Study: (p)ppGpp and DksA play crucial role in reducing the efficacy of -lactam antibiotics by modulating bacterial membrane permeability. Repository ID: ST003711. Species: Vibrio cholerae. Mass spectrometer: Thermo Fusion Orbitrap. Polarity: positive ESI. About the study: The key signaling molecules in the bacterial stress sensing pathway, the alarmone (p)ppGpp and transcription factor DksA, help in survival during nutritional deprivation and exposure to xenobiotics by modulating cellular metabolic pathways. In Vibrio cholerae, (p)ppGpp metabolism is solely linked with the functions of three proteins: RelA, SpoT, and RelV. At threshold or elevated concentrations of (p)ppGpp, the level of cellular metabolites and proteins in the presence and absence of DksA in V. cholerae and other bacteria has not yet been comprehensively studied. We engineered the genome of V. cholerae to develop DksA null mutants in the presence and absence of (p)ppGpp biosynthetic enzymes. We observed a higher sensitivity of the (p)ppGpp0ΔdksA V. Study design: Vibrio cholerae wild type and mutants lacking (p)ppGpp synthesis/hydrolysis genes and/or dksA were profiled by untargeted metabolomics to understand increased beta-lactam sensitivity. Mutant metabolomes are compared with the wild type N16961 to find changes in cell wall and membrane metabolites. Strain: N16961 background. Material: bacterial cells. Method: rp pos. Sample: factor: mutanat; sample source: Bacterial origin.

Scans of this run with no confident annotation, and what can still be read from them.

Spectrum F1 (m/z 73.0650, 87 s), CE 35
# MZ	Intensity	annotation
55.0546	100	C4H7+ loss of H2O
60.9870	13
64.4537	13
64.8650	12
73.0651	47	C4H9O+ precursor
Composition C4H9O+; not identified further. This scan alone may not settle the call.
Structure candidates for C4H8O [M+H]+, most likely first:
2-methylpropanal, CC(C)C=O (0.13)
Butanone, CCC(C)=O (0.05)
none of these (0.82)

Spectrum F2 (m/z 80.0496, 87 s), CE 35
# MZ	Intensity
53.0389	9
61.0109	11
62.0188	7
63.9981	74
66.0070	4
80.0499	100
Best ion formula, uncertain: C5H6N+. Possibly formed in the source.

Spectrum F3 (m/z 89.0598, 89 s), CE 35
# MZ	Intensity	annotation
61.0288	100	C2H5O2+ loss of C2H4
Composition C4H9O2+; not identified further. This scan alone may not settle the call.
Structure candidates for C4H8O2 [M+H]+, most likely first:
Ethyl acetate, CCOC(C)=O (0.37)
Isopropyl formate, CC(C)OC=O (0.05)
none of these (0.58)

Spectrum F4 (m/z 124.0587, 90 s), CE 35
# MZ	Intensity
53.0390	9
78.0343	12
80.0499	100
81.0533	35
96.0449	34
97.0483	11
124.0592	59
Likely Nicotinamide, NC(=O)c1cccnc1 (C6H6N2O, [M+H]+). What was isolated is the M+1 isotope of that ion.

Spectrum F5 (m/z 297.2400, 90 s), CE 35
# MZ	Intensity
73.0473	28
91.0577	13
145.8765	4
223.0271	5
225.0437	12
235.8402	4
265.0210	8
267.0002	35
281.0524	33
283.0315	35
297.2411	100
Composition C16H34NaO3+; not identified further. Another ion of the same compound would help confirm this. Some main peaks are unassigned, so the spectrum may be mixed. The spectrum may be mixed.

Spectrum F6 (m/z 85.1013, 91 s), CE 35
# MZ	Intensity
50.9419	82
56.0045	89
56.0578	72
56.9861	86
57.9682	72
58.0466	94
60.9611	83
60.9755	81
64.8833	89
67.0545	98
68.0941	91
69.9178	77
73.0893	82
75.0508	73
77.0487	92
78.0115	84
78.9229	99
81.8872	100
Best ion formula, uncertain: C6H13+. This scan alone may not settle the call. Some main peaks are unassigned, so the spectrum may be mixed. The spectrum may be mixed.

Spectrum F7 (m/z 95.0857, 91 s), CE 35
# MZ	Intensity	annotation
67.0545	100	C5H7+ loss of C2H4
67.1113	44
91.2648	52
95.0858	47	C7H11+ precursor
Composition C7H11+; not identified further. This scan alone may not settle the call.
Structure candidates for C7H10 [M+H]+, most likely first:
1,2,3-trimethylcyclobuta-1,3-diene, CC1=CC(C)=C1C (0.10)
1-butan-2-ylcyclopropa-1,2-diene, CCC(C)C1=C=C1 (0.05)
3-but-3-enylcyclopropene, C=CCCC1C=C1 (0.03)
none of these (0.82)

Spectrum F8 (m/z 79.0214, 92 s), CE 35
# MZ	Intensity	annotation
61.0111	21	C2H5S+ loss of H2O
62.0189	8
63.9982	100
79.0217	80	C2H7OS+ precursor
Dimethyl sulfoxide, C[S+](C)[O-]; C2H6OS, [M+H]+. No standard was run.
Structure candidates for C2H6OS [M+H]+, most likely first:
Dimethyl sulfoxide, C[S+](C)[O-] (0.90)
none of these (0.10)

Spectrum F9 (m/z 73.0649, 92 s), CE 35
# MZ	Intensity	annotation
55.0546	100	C4H7+ loss of H2O
55.2282	13
60.3537	14
68.7842	13
69.8925	14
73.0651	32	C4H9O+ precursor
Composition C4H9O+; not identified further.
Structure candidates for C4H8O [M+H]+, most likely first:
2-methylpropanal, CC(C)C=O (0.14)
Butanone, CCC(C)=O (0.07)
Butanal, CCCC=O (0.03)
none of these (0.76)

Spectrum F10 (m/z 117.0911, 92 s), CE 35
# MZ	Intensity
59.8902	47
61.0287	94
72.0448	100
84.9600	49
C6H13O2+; most likely C6H12O2 as [M+H]+. No structure assigned. Some main peaks are unassigned, so the spectrum may be mixed.

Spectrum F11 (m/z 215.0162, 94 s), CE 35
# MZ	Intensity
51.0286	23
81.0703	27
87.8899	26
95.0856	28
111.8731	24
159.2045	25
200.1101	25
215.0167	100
Composition C6H8NaO7+; not identified further. Another ion of the same compound would help confirm this.

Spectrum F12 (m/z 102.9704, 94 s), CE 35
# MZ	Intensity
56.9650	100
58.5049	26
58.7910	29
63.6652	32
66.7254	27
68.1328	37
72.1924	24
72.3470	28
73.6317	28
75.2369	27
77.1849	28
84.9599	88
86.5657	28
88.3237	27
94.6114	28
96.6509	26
Likely inorganic or metal-containing ion.

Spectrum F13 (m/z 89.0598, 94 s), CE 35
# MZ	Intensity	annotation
61.0288	100	C2H5O2+ loss of C2H4
C4H9O2+; most likely C4H8O2 as [M+H]+. No structure assigned.
Structure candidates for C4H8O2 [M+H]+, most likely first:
Ethyl acetate, CCOC(C)=O (0.33)
Isopropyl formate, CC(C)OC=O (0.09)
1,3-Dioxane, C1COCOC1 (0.03)
none of these (0.55)

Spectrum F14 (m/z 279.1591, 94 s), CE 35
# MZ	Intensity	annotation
57.0702	10	C4H9+
149.0239	100	C8H5O3+ loss of C8H18O
219.0575	4
Likely Dibutyl phthalate, CCCCOC(=O)c1ccccc1C(=O)OCCCC or a close isomer (C16H22O4, [M+H]+).
Structure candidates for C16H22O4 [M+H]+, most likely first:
Dibutyl phthalate, CCCCOC(=O)c1ccccc1C(=O)OCCCC (0.81)
Diisobutyl phthalate, CC(C)COC(=O)c1ccccc1C(=O)OCC(C)C (0.06)
none of these (0.13)

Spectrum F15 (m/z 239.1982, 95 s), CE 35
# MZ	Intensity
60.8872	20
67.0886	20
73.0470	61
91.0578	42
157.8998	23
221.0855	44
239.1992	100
Likely siloxane background ion.

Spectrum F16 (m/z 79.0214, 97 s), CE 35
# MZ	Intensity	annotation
61.0110	20	C2H5S+ loss of H2O
62.0187	6
62.9903	4	CH3OS+ loss of CH4
63.9981	100
79.0217	90	C2H7OS+ precursor
Dimethyl sulfoxide, C[S+](C)[O-]; C2H6OS, [M+H]+. No standard was run.
Structure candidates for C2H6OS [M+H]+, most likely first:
Dimethyl sulfoxide, C[S+](C)[O-] (0.90)
none of these (0.10)

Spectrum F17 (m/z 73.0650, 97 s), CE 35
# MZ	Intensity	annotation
55.0546	100	C4H7+ loss of H2O
63.6931	14
73.0651	52	C4H9O+ precursor
Composition C4H9O+; not identified further. This scan alone may not settle the call.
Structure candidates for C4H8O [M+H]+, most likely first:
2-methylpropanal, CC(C)C=O (0.13)
Butanone, CCC(C)=O (0.13)
Butanal, CCCC=O (0.04)
none of these (0.70)

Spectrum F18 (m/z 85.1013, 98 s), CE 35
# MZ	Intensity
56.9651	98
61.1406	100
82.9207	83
Best ion formula, uncertain: C6H13+. This scan alone may not settle the call. Some main peaks are unassigned, so the spectrum may be mixed. The spectrum may be mixed.

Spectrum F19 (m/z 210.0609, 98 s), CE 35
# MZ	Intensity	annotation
55.9347	15
68.9974	31	C3HO2+ loss of C3H11NO5
91.9556	18
111.0082	15	C5H3O3+ loss of CH9NO4
129.0186	100	C5H5O4+ loss of CH7NO3
139.0029	53
147.0295	29	C5H7O5+ loss of CH5NO2
157.0137	36	C6H5O5+ loss of 2 H2O + NH3
Likely Citric acid, O=C(O)CC(O)(CC(=O)O)C(=O)O (C6H8O7, [M+NH4]+).
Structure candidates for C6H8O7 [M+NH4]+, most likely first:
Citric acid, O=C(O)CC(O)(CC(=O)O)C(=O)O (0.82)
none of these (0.18)

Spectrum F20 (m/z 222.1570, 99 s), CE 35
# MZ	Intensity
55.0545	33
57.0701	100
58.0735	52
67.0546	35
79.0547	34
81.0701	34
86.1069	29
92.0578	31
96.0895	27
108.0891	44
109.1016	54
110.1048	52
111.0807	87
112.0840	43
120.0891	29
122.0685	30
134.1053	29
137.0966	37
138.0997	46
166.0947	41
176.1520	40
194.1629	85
Composition C14H21O2+; not identified further. What was isolated is the M+1 isotope of that ion.

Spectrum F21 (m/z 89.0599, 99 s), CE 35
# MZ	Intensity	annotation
61.0288	100	C2H5O2+ loss of C2H4
Composition C4H9O2+; not identified further. This scan alone may not settle the call.
Structure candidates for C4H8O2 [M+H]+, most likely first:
Ethyl acetate, CCOC(C)=O (0.27)
none of these (0.73)

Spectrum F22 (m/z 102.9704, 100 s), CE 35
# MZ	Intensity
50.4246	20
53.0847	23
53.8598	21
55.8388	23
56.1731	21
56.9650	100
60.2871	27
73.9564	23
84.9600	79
Likely inorganic or metal-containing ion. This scan alone may not settle the call.
